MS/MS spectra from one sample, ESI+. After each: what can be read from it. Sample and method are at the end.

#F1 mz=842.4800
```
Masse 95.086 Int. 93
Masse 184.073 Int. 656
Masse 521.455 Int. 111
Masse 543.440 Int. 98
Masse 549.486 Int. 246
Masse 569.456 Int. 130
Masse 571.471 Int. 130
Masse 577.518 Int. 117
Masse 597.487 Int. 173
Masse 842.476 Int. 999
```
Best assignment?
Low-mass fragments fit 95.086 C7H11+. Retention 68.3 min.

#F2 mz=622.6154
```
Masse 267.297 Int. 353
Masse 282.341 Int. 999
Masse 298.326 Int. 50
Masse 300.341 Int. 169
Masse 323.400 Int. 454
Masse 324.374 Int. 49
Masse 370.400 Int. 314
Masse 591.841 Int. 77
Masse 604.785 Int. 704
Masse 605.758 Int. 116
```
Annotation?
Tentative composition C40H80NO3+. This scan alone may not settle the call. Retention 68.5 min.

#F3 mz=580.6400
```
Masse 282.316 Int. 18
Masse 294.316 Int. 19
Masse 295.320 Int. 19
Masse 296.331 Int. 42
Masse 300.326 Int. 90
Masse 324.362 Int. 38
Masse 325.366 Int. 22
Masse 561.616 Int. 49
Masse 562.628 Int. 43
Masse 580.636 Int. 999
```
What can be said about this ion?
C39H82NO+; most likely C39H81NO as [M+H]+. No structure assigned. Retention 68.5 min.
Annotated peaks: m/z 282.316 C19H40N+ | m/z 294.316 C20H40N+ | m/z 296.331 C20H42N+ | m/z 300.326 C19H42NO+ | m/z 324.362 C22H46N+ | m/z 562.628 C39H80N+ | m/z 580.636 precursor

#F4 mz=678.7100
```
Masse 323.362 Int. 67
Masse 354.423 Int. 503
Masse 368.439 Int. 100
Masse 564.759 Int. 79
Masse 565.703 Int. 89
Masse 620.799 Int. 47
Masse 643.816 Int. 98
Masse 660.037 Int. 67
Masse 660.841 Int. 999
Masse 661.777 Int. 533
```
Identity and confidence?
The ion is C45H92NO2+. This scan alone may not settle the call. Retention 68.6 min.

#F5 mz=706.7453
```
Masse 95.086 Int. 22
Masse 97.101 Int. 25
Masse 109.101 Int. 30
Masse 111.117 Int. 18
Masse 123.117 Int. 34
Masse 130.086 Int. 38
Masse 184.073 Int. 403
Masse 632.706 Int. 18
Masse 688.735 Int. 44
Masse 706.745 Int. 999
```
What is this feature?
Losses from the precursor: H2O to 688.735. Low-mass fragments fit 123.117 C9H15+, 109.101 C8H13+, 97.101 C7H13+, 95.086 C7H11+. Retention 68.9 min.

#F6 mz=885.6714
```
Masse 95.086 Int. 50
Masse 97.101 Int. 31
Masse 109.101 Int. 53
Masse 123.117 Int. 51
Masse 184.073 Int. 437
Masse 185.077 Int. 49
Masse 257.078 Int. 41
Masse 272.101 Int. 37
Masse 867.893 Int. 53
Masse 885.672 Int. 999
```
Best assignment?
Low-mass fragments fit 123.117 C9H15+, 109.101 C8H13+, 97.101 C7H13+, 95.086 C7H11+. Retention 68.9 min.

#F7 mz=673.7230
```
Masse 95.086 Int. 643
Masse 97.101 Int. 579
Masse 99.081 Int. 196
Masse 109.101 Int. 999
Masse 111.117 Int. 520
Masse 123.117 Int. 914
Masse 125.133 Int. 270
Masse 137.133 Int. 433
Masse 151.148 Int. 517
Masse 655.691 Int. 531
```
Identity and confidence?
Low-mass fragments fit 151.148 C11H19+, 137.133 C10H17+, 125.133 C9H17+, 123.117 C9H15+, 111.117 C8H15+, 109.101 C8H13+, 97.101 C7H13+, 95.086 C7H11+. Ranked ion formulas (unconfirmed): C47H93O+ (84% of fragment height). Retention 69.0 min.

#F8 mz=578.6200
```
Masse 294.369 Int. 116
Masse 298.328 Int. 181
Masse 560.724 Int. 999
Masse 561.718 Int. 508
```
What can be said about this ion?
Likely inorganic or metal-containing ion. This scan alone may not settle the call. Retention 69.3 min.

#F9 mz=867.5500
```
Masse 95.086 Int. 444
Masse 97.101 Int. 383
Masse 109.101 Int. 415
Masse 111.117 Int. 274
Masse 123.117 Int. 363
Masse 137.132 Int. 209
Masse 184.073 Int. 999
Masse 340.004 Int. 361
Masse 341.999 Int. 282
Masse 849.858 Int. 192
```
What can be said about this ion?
Low-mass fragments fit 137.132 C10H17+, 123.117 C9H15+, 111.117 C8H15+, 109.101 C8H13+, 97.101 C7H13+, 95.086 C7H11+. Retention 69.3 min.

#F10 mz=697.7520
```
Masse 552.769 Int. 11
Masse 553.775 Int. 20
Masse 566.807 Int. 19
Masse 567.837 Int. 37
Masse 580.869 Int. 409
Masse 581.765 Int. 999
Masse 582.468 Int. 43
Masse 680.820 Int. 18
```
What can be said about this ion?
Likely inorganic or metal-containing ion. This scan alone may not settle the call. Retention 69.5 min.

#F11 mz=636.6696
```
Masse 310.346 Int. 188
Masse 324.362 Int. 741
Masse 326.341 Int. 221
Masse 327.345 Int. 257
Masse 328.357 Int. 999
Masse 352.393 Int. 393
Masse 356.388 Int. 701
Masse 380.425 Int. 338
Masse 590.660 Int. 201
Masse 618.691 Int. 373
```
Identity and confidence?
Ranked ion formulas (unconfirmed): C42H86NO2+ (83% of fragment height). Retention 69.6 min.

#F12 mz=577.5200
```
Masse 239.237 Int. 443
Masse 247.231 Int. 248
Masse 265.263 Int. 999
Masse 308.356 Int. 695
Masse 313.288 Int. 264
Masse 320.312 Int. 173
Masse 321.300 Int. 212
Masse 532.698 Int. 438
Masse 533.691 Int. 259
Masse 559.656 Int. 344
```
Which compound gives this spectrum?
The ion is C37H69O4+. This scan alone may not settle the call. Retention 70.2 min.

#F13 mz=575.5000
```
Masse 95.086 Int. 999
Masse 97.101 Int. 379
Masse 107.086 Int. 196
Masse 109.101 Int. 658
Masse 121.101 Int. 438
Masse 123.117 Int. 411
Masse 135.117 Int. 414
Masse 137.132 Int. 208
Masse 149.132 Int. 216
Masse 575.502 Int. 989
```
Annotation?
C37H67O4+; most likely C37H68O5 as [M+H-H2O]+. No structure assigned. This scan alone may not settle the call. Retention 70.2 min.
Annotated peaks: m/z 95.086 C7H11+ | m/z 97.101 C7H13+ | m/z 107.086 C8H11+ | m/z 109.101 C8H13+ | m/z 121.101 C9H13+ | m/z 123.117 C9H15+ | m/z 135.117 C10H15+ | m/z 137.132 C10H17+ | m/z 149.132 C11H17+ | m/z 575.502 precursor

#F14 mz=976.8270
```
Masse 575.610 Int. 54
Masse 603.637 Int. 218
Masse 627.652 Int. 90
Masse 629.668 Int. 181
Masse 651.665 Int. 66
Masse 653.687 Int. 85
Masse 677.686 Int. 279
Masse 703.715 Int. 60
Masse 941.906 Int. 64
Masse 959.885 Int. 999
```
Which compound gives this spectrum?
Tentative composition C63H110NO6+. Some main peaks are unassigned, so the spectrum may be mixed. Retention 70.3 min.

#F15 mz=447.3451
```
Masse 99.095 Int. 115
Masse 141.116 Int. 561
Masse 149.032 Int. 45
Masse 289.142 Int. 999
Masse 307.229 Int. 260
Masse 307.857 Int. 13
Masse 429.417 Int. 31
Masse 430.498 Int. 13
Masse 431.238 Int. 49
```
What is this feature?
Tentative composition C28H47O4+. Some main peaks are unassigned, so the spectrum may be mixed. Retention 70.4 min.

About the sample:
Species: Homo sapiens
Instrument: LTQ Orbitrap Velos
Method: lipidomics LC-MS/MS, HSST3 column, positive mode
Material: primary lung fibroblasts
Time: 24 h
Treatment: mock infection (control)
Dataset: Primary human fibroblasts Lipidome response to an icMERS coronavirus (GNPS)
